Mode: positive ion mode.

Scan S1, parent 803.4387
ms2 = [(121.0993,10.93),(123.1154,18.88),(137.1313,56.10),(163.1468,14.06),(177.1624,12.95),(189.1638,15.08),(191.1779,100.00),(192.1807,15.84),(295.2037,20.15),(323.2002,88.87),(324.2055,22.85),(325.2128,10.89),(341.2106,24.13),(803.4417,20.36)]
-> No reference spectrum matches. Formula: undetermined. Fragments with one fitting formula: 163.1468 C12H19+, 137.1313 C10H17+, 123.1154 C9H15+. RT 6.7 min.

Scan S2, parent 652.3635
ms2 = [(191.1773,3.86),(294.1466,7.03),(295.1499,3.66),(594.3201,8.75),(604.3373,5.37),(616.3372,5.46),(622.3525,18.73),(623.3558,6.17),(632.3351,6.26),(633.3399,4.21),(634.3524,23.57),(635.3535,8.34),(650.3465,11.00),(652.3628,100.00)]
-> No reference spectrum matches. Formula: undetermined. Losses from the precursor: 2 H2O to 616.3372. RT 6.4 min.

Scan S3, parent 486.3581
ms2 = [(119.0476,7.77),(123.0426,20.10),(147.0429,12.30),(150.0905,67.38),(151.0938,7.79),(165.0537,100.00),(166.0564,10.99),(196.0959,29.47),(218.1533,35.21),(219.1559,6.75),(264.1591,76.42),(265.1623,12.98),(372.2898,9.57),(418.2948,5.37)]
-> [M+H]+ of C30H47NO4, probably Melearoride A, CCCCCC1CCC(C)CCCCC(=O)N(C)C(Cc2ccc(OCC=C(C)C)cc2)C(=O)O1. RT 6.5 min.
Candidates for C30H47NO4 [M+H]+, with the chance of each: Melearoride A, CCCCCC1CCC(C)CCCCC(=O)N(C)C(Cc2ccc(OCC=C(C)C)cc2)C(=O)O1, p=0.74; none of these, p=0.26
Peak assignments: 119.0476 C8H7O+; 147.0429 C9H7O2+; 150.0905 C9H12NO+; 165.0537 C9H9O3+; 196.0959 C10H14NO3+; 218.1533 C14H20NO+

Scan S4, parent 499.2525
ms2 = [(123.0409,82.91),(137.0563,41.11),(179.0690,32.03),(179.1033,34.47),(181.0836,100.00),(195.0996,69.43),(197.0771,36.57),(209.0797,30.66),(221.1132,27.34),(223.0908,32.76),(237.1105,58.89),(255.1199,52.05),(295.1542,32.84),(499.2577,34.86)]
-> Tentative composition C23H40NaO10+. A better scan would help confirm this. RT 9.0 min.
Peak assignments: 137.0563 C6H10NaO2+; 179.0690 C10H11O3+; 179.1033 C9H16NaO2+; 181.0836 C10H13O3+; 195.0996 C11H15O3+; 197.0771 C8H14NaO4+; 209.0797 C11H13O4+; 221.1132 C11H18NaO3+; 237.1105 C13H17O4+; 255.1199 C13H19O5+

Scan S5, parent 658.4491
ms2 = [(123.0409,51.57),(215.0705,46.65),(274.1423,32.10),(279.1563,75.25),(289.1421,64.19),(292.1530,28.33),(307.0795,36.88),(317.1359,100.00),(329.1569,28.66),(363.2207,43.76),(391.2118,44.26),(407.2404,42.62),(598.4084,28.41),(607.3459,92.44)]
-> Tentative composition C35H64NO10+. This ion alone may not settle the call. RT 6.8 min.
Peak assignments: 215.0705 C16H9N+•; 274.1423 C16H20NO3+; 279.1563 C16H23O4+; 289.1421 C17H21O4+; 292.1530 C16H22NO4+; 307.0795 C15H15O7+; 317.1359 C18H21O5+; 329.1569 C16H25O7+

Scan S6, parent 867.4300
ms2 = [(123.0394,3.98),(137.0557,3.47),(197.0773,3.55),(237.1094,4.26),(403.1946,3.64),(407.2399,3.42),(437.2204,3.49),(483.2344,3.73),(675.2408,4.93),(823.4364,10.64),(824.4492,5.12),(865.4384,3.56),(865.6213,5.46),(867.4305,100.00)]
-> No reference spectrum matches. Formula: undetermined. Losses from the precursor: CO2 to 823.4364. RT 6.8 min.

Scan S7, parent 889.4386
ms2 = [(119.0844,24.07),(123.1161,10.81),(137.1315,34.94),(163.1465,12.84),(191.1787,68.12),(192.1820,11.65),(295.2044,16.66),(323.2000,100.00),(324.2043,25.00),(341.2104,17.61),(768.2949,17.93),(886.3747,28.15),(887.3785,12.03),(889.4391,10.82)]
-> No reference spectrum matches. Formula: undetermined. Fragments with one fitting formula: 163.1465 C12H19+, 137.1315 C10H17+, 123.1161 C9H15+, 119.0844 C9H11+. RT 6.7 min.

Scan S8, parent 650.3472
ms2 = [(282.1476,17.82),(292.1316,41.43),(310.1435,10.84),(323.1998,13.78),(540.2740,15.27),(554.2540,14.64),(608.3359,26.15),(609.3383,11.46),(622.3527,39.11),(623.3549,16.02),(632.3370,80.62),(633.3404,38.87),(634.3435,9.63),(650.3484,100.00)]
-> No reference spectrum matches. Tentative formulas, best first: C29H52N3O13+ 0.36. RT 6.2 min.

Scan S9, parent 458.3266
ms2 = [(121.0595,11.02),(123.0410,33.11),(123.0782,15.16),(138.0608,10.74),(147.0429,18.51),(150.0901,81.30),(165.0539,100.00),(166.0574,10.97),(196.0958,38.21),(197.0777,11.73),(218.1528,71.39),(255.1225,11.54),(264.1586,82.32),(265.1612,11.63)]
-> C28H44NO4+; most likely C28H43NO4 as [M+H]+. No structure assigned. RT 6.1 min.
Peak assignments: 147.0429 C9H7O2+; 150.0901 C9H12NO+; 165.0539 C9H9O3+; 196.0958 C10H14NO3+; 218.1528 C14H20NO+; 255.1225 C16H17NO2+•; 264.1586 C15H22NO3+ (C13H22O lost)

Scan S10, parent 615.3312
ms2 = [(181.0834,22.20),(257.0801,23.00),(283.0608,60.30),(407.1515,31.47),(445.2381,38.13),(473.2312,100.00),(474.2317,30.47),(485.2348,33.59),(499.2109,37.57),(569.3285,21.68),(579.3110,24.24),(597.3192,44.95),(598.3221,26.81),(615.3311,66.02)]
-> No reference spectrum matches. Formula: undetermined. Losses from the precursor: H2O to 597.3192. RT 6.4 min.

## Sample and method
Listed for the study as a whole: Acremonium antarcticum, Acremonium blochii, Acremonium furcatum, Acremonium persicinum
MS platform: impact HD
Preparation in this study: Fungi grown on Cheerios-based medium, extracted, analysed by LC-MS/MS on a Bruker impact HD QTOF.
Sample: method: LC-MS/MS, Bruker impact HD; medium: Cheerios-based medium
Study: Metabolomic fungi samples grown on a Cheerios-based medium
Tags: Metabolomic, fungi, Microbes, Cheerios
